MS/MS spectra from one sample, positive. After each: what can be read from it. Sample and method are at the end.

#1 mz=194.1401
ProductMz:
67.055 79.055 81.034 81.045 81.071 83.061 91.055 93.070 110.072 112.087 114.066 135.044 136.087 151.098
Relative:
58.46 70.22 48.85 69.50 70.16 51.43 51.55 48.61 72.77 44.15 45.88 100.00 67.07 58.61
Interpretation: Ion formula probably C9H16N5+. Confidence 0.66. It comes off at 240 s.
Peak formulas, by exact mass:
67.055 C5H7+ loss of C4H9N5
79.055 C6H7+ loss of C3H9N5
81.045 C4H5N2+ loss of C5H11N3
81.071 C6H9+ loss of C3H7N5
83.061 C4H7N2+ loss of C5H9N3
110.072 C5H8N3+ loss of C4H8N2
112.087 C5H10N3+ loss of C4H6N2
136.087 C7H10N3+ loss of C2H6N2
151.098 C7H11N4+ loss of C2H5N

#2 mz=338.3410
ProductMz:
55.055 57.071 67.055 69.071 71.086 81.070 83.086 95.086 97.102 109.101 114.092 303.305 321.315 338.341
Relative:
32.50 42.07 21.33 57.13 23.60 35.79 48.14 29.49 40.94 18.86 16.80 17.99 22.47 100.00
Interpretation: C22H44NO+; most likely C22H43NO as [M+H]+. No structure assigned. Class: Fatty Acyls. Confidence 0.92. It comes off at 242 s.
Peak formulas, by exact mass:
55.055 C4H7+
57.071 C4H9+
67.055 C5H7+
69.071 C5H9+
71.086 C5H11+
81.070 C6H9+
83.086 C6H11+
95.086 C7H11+
97.102 C7H13+
109.101 C8H13+
114.092 C6H12NO+
303.305 C22H39+ loss of H2O + NH3
321.315 C22H41O+ loss of NH3
338.341 C22H44NO+ (precursor)

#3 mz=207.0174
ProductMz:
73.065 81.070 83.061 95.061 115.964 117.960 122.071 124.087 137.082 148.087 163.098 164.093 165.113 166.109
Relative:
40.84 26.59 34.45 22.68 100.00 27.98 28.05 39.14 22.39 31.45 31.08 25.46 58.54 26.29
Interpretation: Low-mass fragments fit 95.061 C5H7N2+, 83.061 C4H7N2+. It comes off at 243 s.

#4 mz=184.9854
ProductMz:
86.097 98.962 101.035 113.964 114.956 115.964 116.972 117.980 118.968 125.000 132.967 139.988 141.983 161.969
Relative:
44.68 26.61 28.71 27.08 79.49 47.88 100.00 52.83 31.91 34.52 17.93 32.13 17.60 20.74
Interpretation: Likely inorganic or metal-containing ion. Confidence 0.80. It comes off at 244 s.

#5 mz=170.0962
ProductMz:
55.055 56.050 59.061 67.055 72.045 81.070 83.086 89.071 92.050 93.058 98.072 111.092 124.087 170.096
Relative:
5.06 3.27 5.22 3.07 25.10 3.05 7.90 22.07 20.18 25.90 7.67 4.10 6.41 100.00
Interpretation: The ion is C12H12N+. It comes off at 245 s.

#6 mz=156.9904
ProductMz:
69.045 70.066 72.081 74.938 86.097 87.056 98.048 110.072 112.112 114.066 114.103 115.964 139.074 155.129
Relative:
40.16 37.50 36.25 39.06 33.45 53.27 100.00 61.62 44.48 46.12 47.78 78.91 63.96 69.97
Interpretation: No annotation. It comes off at 246 s.

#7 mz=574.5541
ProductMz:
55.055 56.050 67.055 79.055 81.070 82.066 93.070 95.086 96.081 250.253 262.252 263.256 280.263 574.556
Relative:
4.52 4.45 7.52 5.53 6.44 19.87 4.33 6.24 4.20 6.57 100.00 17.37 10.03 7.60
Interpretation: Likely the lipid Cer 38:2;O2 (C38H73NO3, [M+H-H2O]+). Confidence 0.73. It comes off at 250 s.
Peak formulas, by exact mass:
55.055 C4H7+
56.050 C3H6N+
67.055 C5H7+
79.055 C6H7+
81.070 C6H9+
82.066 C5H8N+
93.070 C7H9+
95.086 C7H11+
96.081 C6H10N+
250.253 C17H32N+
262.252 C18H32N+
280.263 C18H34NO+
574.556 C38H72NO2+ (precursor)

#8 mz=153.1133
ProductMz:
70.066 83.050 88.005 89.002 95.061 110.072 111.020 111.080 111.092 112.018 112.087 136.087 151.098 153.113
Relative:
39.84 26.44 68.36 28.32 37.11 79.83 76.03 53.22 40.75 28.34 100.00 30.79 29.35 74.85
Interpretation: Ion formula probably C7H13N4+. Confidence 0.83. It comes off at 252 s.
Peak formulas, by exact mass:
70.066 C4H8N+ loss of C3H5N3
95.061 C5H7N2+ loss of C2H6N2
110.072 C5H8N3+ loss of C2H5N
111.092 C6H11N2+ loss of CH2N2
112.087 C5H10N3+ loss of C2H3N
136.087 C7H10N3+ loss of NH3
153.113 C7H13N4+ (precursor)

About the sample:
Source: Mus musculus
MS platform: Q Exactive
Material: heart slices
Latitude and longitude as deposited: 35.19 N, 97.44 W
Extract: methanol-water (1:1)
Method: C8 column, positive mode, Q Exactive
Dataset: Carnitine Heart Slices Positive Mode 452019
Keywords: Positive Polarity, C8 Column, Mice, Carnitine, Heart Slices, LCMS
